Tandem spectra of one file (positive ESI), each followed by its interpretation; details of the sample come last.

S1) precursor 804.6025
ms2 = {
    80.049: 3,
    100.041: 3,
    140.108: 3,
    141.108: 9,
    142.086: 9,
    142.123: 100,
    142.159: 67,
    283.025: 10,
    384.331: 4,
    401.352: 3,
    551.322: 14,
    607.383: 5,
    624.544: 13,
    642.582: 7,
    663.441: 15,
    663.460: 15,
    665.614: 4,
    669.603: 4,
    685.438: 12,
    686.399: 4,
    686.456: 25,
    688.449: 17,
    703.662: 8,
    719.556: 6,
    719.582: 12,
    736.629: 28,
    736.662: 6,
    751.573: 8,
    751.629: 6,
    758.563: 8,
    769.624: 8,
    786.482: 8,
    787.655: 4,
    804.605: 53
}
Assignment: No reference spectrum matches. No confident formula. Mass differences fit C6H12O6 to 624.544. By mass alone: 142.159 C9H20N+. Observed at 10.9 min.

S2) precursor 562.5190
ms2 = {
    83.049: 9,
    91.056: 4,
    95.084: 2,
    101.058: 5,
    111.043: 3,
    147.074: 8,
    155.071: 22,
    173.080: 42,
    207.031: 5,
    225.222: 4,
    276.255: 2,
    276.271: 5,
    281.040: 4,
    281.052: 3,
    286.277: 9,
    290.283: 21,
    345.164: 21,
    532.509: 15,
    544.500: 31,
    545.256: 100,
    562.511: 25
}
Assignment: Best ion formula, uncertain: C36H68NO3+. Another ion of the same compound would help confirm this. Much of the strong signal is not assigned to this ion. Observed at 11.1 min.

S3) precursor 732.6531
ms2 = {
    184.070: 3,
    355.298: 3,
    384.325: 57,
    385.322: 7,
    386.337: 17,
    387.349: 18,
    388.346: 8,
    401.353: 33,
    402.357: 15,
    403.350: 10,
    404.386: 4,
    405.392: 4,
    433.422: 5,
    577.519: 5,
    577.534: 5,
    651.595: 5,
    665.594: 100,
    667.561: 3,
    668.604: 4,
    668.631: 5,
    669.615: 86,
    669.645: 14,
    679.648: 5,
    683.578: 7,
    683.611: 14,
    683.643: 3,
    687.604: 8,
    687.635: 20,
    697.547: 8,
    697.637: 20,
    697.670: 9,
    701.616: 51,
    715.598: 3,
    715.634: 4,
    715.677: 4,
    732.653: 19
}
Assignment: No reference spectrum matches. No confident formula. Mass differences fit CH5N to 701.616, CH3NO to 687.635. Observed at 11.1 min.

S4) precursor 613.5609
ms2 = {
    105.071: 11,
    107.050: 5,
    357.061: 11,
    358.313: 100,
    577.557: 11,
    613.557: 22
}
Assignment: Best ion formula, uncertain: C40H73N2O2+. Another ion of the same compound would help confirm this. Observed at 11.2 min.
Peak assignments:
- 105.071: C8H9+
- 107.050: C7H7O+
- 358.313: C24H40NO+

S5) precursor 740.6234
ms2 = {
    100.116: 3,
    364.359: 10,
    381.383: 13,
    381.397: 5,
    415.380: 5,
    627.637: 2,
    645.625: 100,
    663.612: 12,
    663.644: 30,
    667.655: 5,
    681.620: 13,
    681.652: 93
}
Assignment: Best ion formula, uncertain: C44H83N3NaO4+. Another ion of the same compound would help confirm this. Observed at 11.3 min.

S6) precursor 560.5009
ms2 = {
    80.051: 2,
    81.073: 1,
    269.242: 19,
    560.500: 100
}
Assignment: Composition C34H67NNaO3+; not identified further. Another ion of the same compound would help confirm this. Observed at 11.3 min.

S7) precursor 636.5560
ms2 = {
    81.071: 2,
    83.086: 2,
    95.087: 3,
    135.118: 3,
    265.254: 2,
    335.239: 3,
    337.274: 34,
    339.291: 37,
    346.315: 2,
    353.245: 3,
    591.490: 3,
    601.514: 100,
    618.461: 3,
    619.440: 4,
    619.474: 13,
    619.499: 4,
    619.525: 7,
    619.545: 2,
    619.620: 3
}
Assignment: Composition C39H74NO5+; not identified further. Observed at 11.4 min.

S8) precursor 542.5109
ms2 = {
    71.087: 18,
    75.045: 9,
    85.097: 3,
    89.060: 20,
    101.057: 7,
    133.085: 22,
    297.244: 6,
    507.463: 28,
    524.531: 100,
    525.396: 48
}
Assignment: Composition C33H68NO4+; not identified further. A better scan would help confirm this. Observed at 11.5 min.

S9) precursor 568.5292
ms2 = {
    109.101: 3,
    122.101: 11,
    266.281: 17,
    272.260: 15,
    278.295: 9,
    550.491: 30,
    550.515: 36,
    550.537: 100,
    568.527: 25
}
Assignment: Best ion formula, uncertain: C35H70NO4+. Observed at 11.5 min.

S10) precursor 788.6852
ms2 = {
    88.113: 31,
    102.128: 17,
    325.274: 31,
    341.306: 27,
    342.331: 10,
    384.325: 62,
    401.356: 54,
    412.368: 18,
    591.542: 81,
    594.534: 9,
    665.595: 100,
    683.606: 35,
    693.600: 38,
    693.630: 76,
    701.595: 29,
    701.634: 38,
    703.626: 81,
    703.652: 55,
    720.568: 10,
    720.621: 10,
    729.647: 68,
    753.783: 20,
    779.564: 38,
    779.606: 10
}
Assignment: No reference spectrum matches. No confident formula. By mass alone: 102.128 C6H16N+, 88.113 C5H14N+. Observed at 11.5 min.

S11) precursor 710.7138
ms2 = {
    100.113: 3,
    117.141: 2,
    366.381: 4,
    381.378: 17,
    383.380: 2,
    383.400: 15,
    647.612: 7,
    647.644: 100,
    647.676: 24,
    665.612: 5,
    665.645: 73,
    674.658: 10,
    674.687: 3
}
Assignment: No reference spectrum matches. Tentative formulas, best first: C49H92NO+, score 0.23. Observed at 11.6 min.

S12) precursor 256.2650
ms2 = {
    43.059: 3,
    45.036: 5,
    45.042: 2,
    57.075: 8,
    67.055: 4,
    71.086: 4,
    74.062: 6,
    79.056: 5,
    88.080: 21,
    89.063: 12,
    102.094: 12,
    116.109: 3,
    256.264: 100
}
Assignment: C16H34NO+; most likely C16H33NO as [M+H]+. No structure assigned. Observed at 11.7 min.

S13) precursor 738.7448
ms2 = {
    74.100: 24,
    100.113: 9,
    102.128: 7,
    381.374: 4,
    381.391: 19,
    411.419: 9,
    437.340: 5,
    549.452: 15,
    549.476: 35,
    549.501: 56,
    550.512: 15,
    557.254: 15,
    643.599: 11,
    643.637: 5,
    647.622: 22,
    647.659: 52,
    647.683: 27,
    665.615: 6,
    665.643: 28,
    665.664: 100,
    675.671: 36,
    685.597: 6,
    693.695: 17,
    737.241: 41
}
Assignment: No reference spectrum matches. No confident formula. Mass differences fit C3H9NO2 to 647.683. By mass alone: 102.128 C6H16N+, 100.113 C6H14N+. Observed at 11.8 min.

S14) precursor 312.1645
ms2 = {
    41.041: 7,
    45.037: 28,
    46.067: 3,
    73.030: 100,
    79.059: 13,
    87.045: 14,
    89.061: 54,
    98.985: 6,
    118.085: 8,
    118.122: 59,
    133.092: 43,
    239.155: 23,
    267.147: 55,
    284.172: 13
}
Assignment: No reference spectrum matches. No confident formula. Mass differences fit CO to 284.172. By mass alone: 118.122 C6H16NO+, 89.061 C4H9O2+, 87.045 C4H7O2+. Often a marker: 89.061 (polyethylene glycol unit); isomers are possible. Observed at 11.9 min.

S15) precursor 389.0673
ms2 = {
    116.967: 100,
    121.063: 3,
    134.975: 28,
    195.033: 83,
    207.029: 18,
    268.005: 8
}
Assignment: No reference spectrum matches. Tentative formulas, best first: C13H18N4O6PS+, score 0.16. Observed at 12.0 min.

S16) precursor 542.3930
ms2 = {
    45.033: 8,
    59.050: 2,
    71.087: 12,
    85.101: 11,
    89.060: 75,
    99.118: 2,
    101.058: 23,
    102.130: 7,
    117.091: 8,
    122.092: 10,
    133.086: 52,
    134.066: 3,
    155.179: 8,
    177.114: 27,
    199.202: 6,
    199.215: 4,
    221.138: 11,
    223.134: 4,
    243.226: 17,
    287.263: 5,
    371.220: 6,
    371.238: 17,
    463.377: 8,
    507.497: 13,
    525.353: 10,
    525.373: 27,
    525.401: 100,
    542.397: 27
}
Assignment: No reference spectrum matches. No confident formula. By mass alone: 155.179 C11H23+, 102.130 C6H16N+, 89.060 C4H9O2+, 85.101 C6H13+, 71.087 C5H11+, 45.033 C2H5O+. Often a marker: 89.060 (polyethylene glycol unit); isomers are possible. Observed at 12.0 min.

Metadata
Source given for the study: unidentified soil organisms
MS platform: TripleTOF 5600
Sample: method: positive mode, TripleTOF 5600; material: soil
Study: Nitrogen deposition soil samples
Repository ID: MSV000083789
